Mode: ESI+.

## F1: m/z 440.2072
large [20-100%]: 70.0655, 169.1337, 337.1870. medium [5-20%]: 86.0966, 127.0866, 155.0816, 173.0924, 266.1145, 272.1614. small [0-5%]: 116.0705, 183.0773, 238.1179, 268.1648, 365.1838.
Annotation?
Small ions: 173.0924 C7H13N2O3+, 169.1337 C9H17N2O+, 155.0816 C7H11N2O2+, 127.0866 C6H11N2O+, 86.0966 C5H12N+, 70.0655 C4H8N+. Possible markers: 70.0655 (proline immonium). Observed at 2.9 min.

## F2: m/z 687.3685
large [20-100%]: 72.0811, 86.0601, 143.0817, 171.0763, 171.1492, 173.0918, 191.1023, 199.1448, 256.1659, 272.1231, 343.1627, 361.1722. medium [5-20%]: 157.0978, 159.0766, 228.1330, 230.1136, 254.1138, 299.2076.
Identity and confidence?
Small ions: 173.0918 C7H13N2O3+, 171.1492 C9H19N2O+, 171.0763 C7H11N2O3+, 159.0766 C6H11N2O3+, 157.0978 C7H13N2O2+, 143.0817 C6H11N2O2+, 86.0601 C4H8NO+, 72.0811 C4H10N+. Observed at 1.4 min.

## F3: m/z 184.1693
large [20-100%]: 184.1697 [precursor]. medium [5-20%]: 55.0547 [C4H7+ (C7H15NO lost)], 83.0857 [C6H11+ (C5H11NO lost)], 102.0915 [C5H12NO+ (C6H10 lost)], 113.9637, 114.0916 [C6H12NO+ (C5H10 lost)], 114.9646, 128.1073 [C7H14NO+ (C4H8 lost)]. small [0-5%]: 57.0704 [C4H9+ (C7H13NO lost)], 72.9373, 82.1004, 86.0967 [C5H12N+ (C6H10O lost)], 100.1125 [C6H14N+ (C5H8O lost)], 131.9743, 141.9584, 142.9603.
What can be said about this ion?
C11H22NO+; most likely C11H21NO as [M+H]+. No structure assigned. Observed at 2.2 min.

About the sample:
Sample origin: Paenibacillus peoriae
Instrument: Q Exactive
Preparation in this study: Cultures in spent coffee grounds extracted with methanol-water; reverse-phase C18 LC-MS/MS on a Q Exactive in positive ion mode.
Sample: treatment: inoculated with Paenibacillus; method: C18 positive mode Q Exactive; material: spent coffee grounds; extract: methanol-water 4:1; time: 8 days
Dataset: Paenibacillus in spent coffee grounds
Tags: Paenibacillus, Coffee, Food
